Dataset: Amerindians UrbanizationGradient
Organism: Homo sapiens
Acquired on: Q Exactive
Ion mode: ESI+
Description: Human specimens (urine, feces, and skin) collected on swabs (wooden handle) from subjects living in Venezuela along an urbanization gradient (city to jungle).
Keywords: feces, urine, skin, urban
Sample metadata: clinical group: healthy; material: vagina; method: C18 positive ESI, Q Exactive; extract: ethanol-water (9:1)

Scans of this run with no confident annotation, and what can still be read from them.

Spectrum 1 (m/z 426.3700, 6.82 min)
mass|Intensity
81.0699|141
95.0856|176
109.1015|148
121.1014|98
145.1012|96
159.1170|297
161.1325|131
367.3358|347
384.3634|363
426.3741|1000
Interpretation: Best ion formula, uncertain: C29H48NO+. Class: Steroids and steroid derivatives. Estimated probability 0.76.
Peaks:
  426.3741: C29H48NO+ (precursor)
  384.3634: C27H46N+
  367.3358: C27H43+
  161.1325: C12H17+
  159.1170: C12H15+
  145.1012: C11H13+
  109.1015: C8H13+
  95.0856: C7H11+
  81.0699: C6H9+
Candidates, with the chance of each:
  CC(=O)NC1CCC2(C)C(=CC=C3C2CCC2(C)C3CCC2C(C)CCCC(C)C)C1 as [M+H]+: 0.07
  CC(=O)NC1CC2C3CCC(C(C)CCCC(C)C)C3(C)CCC2C2(C)CCC(O)CC12O as [M+H-2H2O]+: 0.04
  other: 0.89

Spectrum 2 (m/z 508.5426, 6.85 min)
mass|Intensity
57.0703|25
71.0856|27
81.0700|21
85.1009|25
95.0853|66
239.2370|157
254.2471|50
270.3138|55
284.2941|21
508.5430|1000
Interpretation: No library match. No confident formula. Small ions: 95.0853 C7H11+, 85.1009 C6H13+, 81.0700 C6H9+, 71.0856 C5H11+, 57.0703 C4H9+.

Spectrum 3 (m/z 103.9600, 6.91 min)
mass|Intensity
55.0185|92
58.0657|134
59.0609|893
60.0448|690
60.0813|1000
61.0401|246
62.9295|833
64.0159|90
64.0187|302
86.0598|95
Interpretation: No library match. No confident formula.

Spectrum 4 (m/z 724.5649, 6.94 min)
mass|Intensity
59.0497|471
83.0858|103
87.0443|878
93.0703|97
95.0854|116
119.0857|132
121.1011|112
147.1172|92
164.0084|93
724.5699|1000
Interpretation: A weak lead: HexCer 34:0;O2, C40H79NO8, [M+Na]+. Another ion of the same compound would help confirm this. Estimated probability 0.57.
Peaks:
  724.5699: C40H79NNaO8+ (precursor)
  147.1172: C11H15+
  119.0857: C9H11+
  95.0854: C7H11+
  93.0703: C7H9+
  87.0443: C4H7O2+
  83.0858: C6H11+
  59.0497: C3H7O+

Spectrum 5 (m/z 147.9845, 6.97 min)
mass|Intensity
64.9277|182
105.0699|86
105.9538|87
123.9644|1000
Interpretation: Reads as inorganic or metal-containing ion. Estimated probability 0.80.

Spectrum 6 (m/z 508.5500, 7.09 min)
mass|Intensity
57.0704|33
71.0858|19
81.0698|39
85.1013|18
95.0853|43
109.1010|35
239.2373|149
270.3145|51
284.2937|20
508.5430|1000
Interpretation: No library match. No confident formula. Small ions: 109.1010 C8H13+, 95.0853 C7H11+, 85.1013 C6H13+, 81.0698 C6H9+, 71.0858 C5H11+, 57.0704 C4H9+.

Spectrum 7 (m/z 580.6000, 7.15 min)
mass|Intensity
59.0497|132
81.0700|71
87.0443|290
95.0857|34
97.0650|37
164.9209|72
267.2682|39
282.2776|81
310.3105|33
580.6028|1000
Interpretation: Best ion formula, uncertain: C38H78NO2+. A better scan would help confirm this. Estimated probability 0.75.
Peaks:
  580.6028: C38H78NO2+ (precursor)
  310.3105: C20H40NO+
  282.2776: C18H36NO+
  267.2682: C18H35O+
  97.0650: C6H9O+
  95.0857: C7H11+
  87.0443: C4H7O2+
  81.0700: C6H9+
  59.0497: C3H7O+

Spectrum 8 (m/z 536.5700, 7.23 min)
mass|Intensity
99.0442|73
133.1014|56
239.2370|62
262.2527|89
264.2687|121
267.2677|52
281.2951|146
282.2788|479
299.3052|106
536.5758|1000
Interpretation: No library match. No confident formula.

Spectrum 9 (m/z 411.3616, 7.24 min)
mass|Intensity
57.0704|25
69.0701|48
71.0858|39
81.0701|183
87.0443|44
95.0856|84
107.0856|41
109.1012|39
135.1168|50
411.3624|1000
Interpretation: Likely formula C29H46O ([M+H]+, ion C29H47O+). Class: Steroids and steroid derivatives. Estimated probability 0.79.
Peaks:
  411.3624: C29H47O+ (precursor)
  135.1168: C10H15+
  109.1012: C8H13+
  107.0856: C8H11+
  95.0856: C7H11+
  81.0701: C6H9+
  71.0858: C5H11+
  69.0701: C5H9+
  57.0704: C4H9+
Candidates, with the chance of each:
  Stigmasta-3,5-dien-7-one, CCC(CCC(C)C1CCC2C3C(=O)C=C4C=CCCC4(C)C3CCC12C)C(C)C as [M+H]+: 0.32
  CCC(CCC(C)C1CCC2C3C(=O)C=C4CC(O)CCC4(C)C3CCC12C)C(C)C as [M+H-H2O]+: 0.06
  Stigmasta-4,6-dien-3-one, CCC(CCC(C)C1CCC2C3C=CC4=CC(=O)CCC4(C)C3CCC12C)C(C)C as [M+H]+: 0.04
  other: 0.58

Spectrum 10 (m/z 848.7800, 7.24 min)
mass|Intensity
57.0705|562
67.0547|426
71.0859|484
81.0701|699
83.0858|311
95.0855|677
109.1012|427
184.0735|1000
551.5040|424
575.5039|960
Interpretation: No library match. No confident formula. Small ions: 109.1012 C8H13+, 95.0855 C7H11+, 83.0858 C6H11+, 81.0701 C6H9+, 71.0859 C5H11+, 67.0547 C5H7+, 57.0705 C4H9+.

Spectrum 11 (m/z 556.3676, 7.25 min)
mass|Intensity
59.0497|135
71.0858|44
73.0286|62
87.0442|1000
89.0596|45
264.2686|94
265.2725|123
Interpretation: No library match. Candidate ion formulas, none certain: C30H54NO6S+ (86% of fragment height). Small ions: 87.0442 C4H7O2+, 73.0286 C3H5O2+, 59.0497 C3H7O+.

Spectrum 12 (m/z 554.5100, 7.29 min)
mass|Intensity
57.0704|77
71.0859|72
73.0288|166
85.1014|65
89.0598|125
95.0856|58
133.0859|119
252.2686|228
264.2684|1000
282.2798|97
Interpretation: Best ion formula, uncertain: C34H68NO4+. A better scan would help confirm this. Estimated probability 0.83.
Peaks:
  282.2798: C18H36NO+
  264.2684: C18H34N+
  252.2686: C17H34N+
  95.0856: C7H11+
  85.1014: C6H13+
  73.0288: C3H5O2+
  71.0859: C5H11+
  57.0704: C4H9+

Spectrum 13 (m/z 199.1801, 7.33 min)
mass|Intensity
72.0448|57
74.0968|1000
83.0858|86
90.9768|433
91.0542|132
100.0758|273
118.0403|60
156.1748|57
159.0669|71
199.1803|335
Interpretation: Best ion formula, uncertain: C11H23N2O+. Estimated probability 0.61.
Peaks:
  199.1803: C11H23N2O+ (precursor)
  156.1748: C10H22N+
  100.0758: C5H10NO+
  91.0542: C7H7+
  83.0858: C6H11+
  74.0968: C4H12N+
  72.0448: C3H6NO+
Candidates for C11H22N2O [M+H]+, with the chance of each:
  3-cyclohexyl-1,1-diethylurea, CCN(CC)C(=O)NC1CCCCC1: 0.49
  other: 0.51

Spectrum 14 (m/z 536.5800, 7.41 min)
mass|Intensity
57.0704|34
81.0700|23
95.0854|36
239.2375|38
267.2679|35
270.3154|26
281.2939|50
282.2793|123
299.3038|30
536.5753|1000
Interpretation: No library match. No confident formula. Small ions: 95.0854 C7H11+, 81.0700 C6H9+, 57.0704 C4H9+.

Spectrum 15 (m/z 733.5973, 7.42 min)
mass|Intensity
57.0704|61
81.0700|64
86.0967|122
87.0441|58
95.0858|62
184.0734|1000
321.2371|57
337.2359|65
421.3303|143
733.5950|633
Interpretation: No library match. No confident formula. Small ions: 95.0858 C7H11+, 87.0441 C4H7O2+, 86.0967 C5H12N+, 81.0700 C6H9+, 57.0704 C4H9+.

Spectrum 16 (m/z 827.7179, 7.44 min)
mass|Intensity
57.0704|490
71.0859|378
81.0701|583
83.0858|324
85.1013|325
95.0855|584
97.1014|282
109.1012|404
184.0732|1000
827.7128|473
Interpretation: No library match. No confident formula. Small ions: 109.1012 C8H13+, 97.1014 C7H13+, 95.0855 C7H11+, 85.1013 C6H13+, 83.0858 C6H11+, 81.0701 C6H9+, 71.0859 C5H11+, 57.0704 C4H9+.

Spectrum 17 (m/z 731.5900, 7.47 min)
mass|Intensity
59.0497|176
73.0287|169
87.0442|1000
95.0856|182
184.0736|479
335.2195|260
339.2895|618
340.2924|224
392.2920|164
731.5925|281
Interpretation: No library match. No confident formula. Small ions: 95.0856 C7H11+, 87.0442 C4H7O2+, 73.0287 C3H5O2+, 59.0497 C3H7O+.

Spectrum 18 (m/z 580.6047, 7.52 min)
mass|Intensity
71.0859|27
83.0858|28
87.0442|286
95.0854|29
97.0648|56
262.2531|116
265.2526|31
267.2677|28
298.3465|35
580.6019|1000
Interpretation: Best ion formula, uncertain: C38H78NO2+. Estimated probability 0.51.
Peaks:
  580.6019: C38H78NO2+ (precursor)
  298.3465: C20H44N+
  267.2677: C18H35O+
  265.2526: C18H33O+
  262.2531: C18H32N+
  97.0648: C6H9O+
  95.0854: C7H11+
  87.0442: C4H7O2+
  83.0858: C6H11+
  71.0859: C5H11+

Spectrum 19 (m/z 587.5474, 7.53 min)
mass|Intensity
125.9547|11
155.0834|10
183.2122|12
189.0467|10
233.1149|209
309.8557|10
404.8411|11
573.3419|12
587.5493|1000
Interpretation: Best ion formula, uncertain: C36H72N2NaO2+. Another ion of the same compound would help confirm this.

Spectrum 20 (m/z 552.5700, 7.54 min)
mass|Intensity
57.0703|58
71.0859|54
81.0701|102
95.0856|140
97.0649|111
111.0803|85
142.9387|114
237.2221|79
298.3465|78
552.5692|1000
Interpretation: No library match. No confident formula. Small ions: 95.0856 C7H11+, 81.0701 C6H9+, 71.0859 C5H11+, 57.0703 C4H9+.

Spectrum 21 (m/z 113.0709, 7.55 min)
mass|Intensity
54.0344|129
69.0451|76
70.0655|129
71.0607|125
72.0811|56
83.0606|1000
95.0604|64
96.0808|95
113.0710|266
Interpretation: Likely formula C5H8N2O ([M+H]+, ion C5H9N2O+). Estimated probability 0.78.
Peaks:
  113.0710: C5H9N2O+ (precursor)
  95.0604: C5H7N2+
  83.0606: C4H7N2+
  71.0607: C3H7N2+
  70.0655: C4H8N+
  69.0451: C3H5N2+
  54.0344: C3H4N+

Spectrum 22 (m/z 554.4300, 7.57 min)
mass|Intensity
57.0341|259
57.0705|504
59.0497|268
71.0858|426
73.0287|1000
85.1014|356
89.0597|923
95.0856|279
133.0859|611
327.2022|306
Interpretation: Best ion formula, uncertain: C28H60NO9+. A better scan would help confirm this. Estimated probability 0.59.
Peaks:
  327.2022: C14H31O8+
  95.0856: C7H11+
  89.0597: C4H9O2+
  85.1014: C6H13+
  73.0287: C3H5O2+
  71.0858: C5H11+
  59.0497: C3H7O+
  57.0705: C4H9+
  57.0341: C3H5O+
Candidates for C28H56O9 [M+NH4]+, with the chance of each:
  CCCCCCCCCCCCCC(=O)OCCOCCOCCOCCOCCOCCOCCO: 0.14
  other: 0.86

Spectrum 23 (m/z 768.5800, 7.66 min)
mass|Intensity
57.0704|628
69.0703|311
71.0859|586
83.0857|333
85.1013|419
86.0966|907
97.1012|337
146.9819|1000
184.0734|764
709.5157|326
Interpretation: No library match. No confident formula. Small ions: 97.1012 C7H13+, 86.0966 C5H12N+, 85.1013 C6H13+, 83.0857 C6H11+, 71.0859 C5H11+, 69.0703 C5H9+, 57.0704 C4H9+.

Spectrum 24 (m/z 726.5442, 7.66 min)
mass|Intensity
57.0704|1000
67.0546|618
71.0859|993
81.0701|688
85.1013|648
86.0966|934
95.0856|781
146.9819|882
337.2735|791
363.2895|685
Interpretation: Probably PE O-36:4, C41H76NO7P, as [M+H]+. A better scan would help confirm this. Estimated probability 0.83.
Peaks:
  363.2895: C23H39O3+
  337.2735: C21H37O3+
  95.0856: C7H11+
  86.0966: C5H12N+
  85.1013: C6H13+
  81.0701: C6H9+
  71.0859: C5H11+
  67.0546: C5H7+
  57.0704: C4H9+

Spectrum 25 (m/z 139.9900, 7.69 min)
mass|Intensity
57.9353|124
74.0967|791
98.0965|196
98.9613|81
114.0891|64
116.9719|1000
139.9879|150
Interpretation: Reads as inorganic or metal-containing ion. A better scan would help confirm this. Estimated probability 0.78.

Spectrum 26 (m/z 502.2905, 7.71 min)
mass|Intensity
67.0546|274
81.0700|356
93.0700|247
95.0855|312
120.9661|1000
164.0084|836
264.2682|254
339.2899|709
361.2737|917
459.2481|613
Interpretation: Ion formula C23H46NNaO7P+; adduct and structure open. Class: Glycerophospholipids. Estimated probability 1.00.
Peaks:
  459.2481: C21H41NaO7P+
  339.2899: C21H39O3+
  264.2682: C18H34N+
  164.0084: C2H8NNaO4P+
  95.0855: C7H11+
  93.0700: C7H9+
  81.0700: C6H9+
  67.0546: C5H7+

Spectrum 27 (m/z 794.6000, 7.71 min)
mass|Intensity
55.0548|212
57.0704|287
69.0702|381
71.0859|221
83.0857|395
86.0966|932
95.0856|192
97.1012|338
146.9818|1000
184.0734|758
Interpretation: Best ion formula, uncertain: C46H85NO7P+. A better scan would help confirm this. Estimated probability 0.74.
Peaks:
  184.0734: C5H15NO4P+
  97.1012: C7H13+
  95.0856: C7H11+
  86.0966: C5H12N+
  83.0857: C6H11+
  71.0859: C5H11+
  69.0702: C5H9+
  57.0704: C4H9+
  55.0548: C4H7+

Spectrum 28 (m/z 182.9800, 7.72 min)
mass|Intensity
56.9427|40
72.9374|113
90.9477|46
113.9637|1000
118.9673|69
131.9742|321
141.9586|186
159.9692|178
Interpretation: Reads as inorganic or metal-containing ion. Estimated probability 0.80.

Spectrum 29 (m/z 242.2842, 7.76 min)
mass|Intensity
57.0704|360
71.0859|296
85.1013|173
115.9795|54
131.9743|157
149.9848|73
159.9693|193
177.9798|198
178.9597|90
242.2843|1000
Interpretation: Ion formula C16H36N+; adduct and structure open.

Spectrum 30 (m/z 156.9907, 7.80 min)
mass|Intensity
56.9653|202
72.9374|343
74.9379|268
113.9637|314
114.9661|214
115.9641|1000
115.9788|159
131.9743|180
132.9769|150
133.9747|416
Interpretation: Reads as inorganic or metal-containing ion. Estimated probability 0.80.

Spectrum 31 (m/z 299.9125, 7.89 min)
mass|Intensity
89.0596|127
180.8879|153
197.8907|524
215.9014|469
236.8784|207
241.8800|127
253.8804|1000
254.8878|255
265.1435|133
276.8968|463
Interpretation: Reads as inorganic or metal-containing ion. Estimated probability 0.80.

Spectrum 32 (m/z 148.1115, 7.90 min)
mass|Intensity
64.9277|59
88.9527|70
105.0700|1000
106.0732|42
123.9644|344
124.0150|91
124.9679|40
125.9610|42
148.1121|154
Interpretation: Best ion formula, uncertain: C10H14N+. This spectrum alone may not be enough to confirm it. Estimated probability 0.83.
Peaks:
  148.1121: C10H14N+ (precursor)
  105.0700: C8H9+

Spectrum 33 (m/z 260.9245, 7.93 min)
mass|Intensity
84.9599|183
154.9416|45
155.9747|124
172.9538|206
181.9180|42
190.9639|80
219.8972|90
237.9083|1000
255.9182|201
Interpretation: Reads as inorganic or metal-containing ion. Estimated probability 0.80.

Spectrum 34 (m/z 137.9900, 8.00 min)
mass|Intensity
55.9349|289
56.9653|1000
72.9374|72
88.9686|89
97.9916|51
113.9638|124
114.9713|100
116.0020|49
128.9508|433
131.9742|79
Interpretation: Reads as inorganic or metal-containing ion. Estimated probability 0.80.
